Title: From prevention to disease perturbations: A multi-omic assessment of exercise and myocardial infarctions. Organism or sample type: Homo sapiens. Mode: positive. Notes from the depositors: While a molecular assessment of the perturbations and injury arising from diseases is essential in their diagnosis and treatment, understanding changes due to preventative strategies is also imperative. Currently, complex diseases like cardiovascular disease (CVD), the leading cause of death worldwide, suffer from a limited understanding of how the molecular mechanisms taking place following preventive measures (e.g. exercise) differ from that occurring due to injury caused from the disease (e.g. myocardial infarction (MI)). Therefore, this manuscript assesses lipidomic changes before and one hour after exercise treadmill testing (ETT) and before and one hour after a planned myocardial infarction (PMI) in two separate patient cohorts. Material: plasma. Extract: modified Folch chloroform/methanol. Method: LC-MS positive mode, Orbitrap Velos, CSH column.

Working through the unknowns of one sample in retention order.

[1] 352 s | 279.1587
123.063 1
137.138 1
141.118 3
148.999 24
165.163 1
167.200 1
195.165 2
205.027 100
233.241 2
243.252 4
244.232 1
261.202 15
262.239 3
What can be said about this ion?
Composition C16H23O4+; not identified further. A better scan would help confirm this. Much of the strong signal is not assigned to this ion.

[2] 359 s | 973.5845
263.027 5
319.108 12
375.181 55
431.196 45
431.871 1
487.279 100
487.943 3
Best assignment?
Ion formula probably C58H87O8P2+. A better scan would help confirm this.

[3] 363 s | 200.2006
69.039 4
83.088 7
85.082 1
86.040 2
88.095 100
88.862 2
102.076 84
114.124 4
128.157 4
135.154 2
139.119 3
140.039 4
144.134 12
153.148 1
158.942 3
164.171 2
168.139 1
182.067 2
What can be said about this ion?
Ion formula probably C12H26NO+. Much of the strong signal is not assigned to this ion.

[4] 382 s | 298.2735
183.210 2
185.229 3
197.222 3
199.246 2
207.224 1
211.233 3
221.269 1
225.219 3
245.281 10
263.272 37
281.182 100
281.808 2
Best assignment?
Ion formula probably C18H36NO2+. A better scan would help confirm this. Much of the strong signal is not assigned to this ion.

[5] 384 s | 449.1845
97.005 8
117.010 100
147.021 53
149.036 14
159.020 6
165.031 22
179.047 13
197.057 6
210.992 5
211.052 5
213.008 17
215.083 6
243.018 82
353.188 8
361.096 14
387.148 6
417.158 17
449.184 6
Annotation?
Ion formula probably C20H35O7P2+.
Peak formulas, by exact mass: 97.005 CH6O3P+; 147.021 C5H8O3P+; 149.036 C5H10O3P+; 159.020 C6H8O3P+; 165.031 C5H10O4P+; 179.047 C6H12O4P+; 210.992 C5H9O5P2+; 211.052 C10H12O3P+; 213.008 C5H11O5P2+; 215.083 C10H16O3P+; 243.018 C6H13O6P2+; 353.188 C19H30O4P+; 361.096 C15H23O6P2+; 387.148 C18H29O5P2+; 417.158 C19H31O6P2+; 449.184 C20H35O7P2+ (precursor)

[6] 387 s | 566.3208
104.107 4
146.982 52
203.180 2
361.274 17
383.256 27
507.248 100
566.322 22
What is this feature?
Likely the lipid LPC 20:4 (C28H50NO7P, [M+Na]+).
Peak formulas, by exact mass: 146.982 C2H5NaO4P+; 361.274 C23H37O3+; 507.248 C25H41NaO7P+; 566.322 C28H50NNaO7P+ (precursor)

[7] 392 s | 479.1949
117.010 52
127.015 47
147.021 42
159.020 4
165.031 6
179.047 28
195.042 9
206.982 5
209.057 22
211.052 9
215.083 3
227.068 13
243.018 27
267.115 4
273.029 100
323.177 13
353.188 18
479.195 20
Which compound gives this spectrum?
C21H37O8P2+; most likely C21H36O8P2 as [M+H]+. No structure assigned.
Candidates for C21H36O8P2 [M+H]+, with the chance of each: COP(=O)(OC)OCC1(CO)COP(Oc2ccc(C(C)(C)C)cc2C(C)(C)C)OC1 (in silico) (0.13); none of these (0.87)
Peak formulas, by exact mass: 127.015 C2H8O4P+; 147.021 C5H8O3P+; 159.020 C6H8O3P+; 165.031 C5H10O4P+; 179.047 C6H12O4P+; 195.042 C6H12O5P+; 206.982 C2H9O7P2+; 209.057 C7H14O5P+; 211.052 C10H12O3P+; 243.018 C6H13O6P2+; 273.029 C7H15O7P2+; 323.177 C18H28O3P+; 353.188 C19H30O4P+; 479.195 C21H37O8P2+ (precursor)

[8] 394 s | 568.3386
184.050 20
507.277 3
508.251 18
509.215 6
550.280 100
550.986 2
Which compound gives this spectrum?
Composition C30H51NO7P+; not identified further. A better scan would help confirm this. Much of the strong signal is not assigned to this ion.

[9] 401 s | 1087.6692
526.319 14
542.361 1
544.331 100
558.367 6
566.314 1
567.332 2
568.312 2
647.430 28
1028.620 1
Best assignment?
Composition C56H101N2O14P2+; not identified further. A better scan would help confirm this. Much of the strong signal is not assigned to this ion.

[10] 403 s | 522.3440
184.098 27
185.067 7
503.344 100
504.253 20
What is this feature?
Ion formula probably C26H51NO7P+. The selected precursor is its M+2 isotope peak.

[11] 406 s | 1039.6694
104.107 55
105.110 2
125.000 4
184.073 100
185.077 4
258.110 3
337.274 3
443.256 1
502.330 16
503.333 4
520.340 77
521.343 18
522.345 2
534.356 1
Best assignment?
Ion formula probably C52H101N2O14P2+. Likely class: Glycerophospholipids.
Peak formulas, by exact mass: 104.107 C5H14NO+; 184.073 C5H15NO4P+

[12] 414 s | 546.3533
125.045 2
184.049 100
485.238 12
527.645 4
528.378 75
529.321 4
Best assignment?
Ion formula probably C28H53NO7P+. Likely class: Glycerophospholipids. A better scan would help confirm this.

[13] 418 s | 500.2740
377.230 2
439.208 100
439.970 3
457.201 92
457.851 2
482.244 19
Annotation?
Composition C23H44NNaO7P+; not identified further. A better scan would help confirm this.

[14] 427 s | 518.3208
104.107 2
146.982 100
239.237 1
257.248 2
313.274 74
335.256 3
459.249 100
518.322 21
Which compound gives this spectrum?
Tentatively the lipid LPC 16:0 (C24H50NO7P, [M+Na]+).
Peak formulas, by exact mass: 146.982 C2H5NaO4P+; 313.274 C19H37O3+; 459.249 C21H41NaO7P+; 518.322 C24H50NNaO7P+ (precursor)

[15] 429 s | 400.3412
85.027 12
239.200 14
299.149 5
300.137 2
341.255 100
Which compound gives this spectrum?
Composition C23H46NO4+; not identified further.

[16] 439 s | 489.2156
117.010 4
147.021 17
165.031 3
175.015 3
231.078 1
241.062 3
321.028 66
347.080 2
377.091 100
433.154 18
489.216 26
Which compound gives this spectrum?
Neutral losses: C4H8 to 433.154. Ranked ion formulas (unconfirmed): C23H39O7P2+ 0.40. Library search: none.

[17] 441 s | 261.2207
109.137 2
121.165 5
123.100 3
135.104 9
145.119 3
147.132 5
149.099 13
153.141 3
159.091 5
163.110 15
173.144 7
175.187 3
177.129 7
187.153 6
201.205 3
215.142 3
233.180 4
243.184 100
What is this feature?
Ion formula probably C18H29O+. This ion alone may not settle the call. Much of the strong signal is not assigned to this ion.

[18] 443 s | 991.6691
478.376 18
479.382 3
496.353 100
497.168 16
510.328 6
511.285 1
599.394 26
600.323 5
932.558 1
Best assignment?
Composition C48H101N2O14P2+; not identified further. A better scan would help confirm this.
Peak formulas, by exact mass: 496.353 C28H51NO4P+

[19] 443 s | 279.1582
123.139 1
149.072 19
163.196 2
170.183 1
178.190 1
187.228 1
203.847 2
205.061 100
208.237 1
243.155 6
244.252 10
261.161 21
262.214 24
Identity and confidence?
Composition C16H23O4+; not identified further. A better scan would help confirm this. Much of the strong signal is not assigned to this ion.

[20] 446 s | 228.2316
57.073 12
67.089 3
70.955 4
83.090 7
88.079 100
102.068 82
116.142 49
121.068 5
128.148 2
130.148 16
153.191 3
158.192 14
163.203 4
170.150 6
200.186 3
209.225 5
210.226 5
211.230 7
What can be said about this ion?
Ion formula probably C14H30NO+. Much of the strong signal is not assigned to this ion.

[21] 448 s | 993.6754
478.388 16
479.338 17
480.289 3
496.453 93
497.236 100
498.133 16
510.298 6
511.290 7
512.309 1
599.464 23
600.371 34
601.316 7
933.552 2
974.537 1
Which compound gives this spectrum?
Ion formula probably C48H101N2O14P2+. The selected precursor is its M+2 isotope peak.

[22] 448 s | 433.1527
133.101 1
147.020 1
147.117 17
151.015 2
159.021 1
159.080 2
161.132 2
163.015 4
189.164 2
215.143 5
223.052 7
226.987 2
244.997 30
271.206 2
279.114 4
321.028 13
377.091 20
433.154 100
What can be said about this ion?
Neutral losses: C4H8 to 377.091. Low-mass fragments fit 161.132 C12H17+, 147.117 C11H15+. Ranked ion formulas (unconfirmed): C19H31O7P2+ 0.28. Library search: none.

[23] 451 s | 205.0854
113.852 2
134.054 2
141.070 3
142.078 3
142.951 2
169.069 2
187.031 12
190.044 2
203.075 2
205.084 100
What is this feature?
Ion formula probably C12H13O3+.

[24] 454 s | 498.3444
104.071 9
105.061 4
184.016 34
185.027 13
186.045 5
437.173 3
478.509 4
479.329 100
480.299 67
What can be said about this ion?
Ion formula probably C24H51NO7P+. The selected precursor is its M+2 isotope peak.

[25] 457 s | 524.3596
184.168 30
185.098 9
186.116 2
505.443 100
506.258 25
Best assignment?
Ion formula probably C26H53NO7P+. The selected precursor is its M+2 isotope peak.
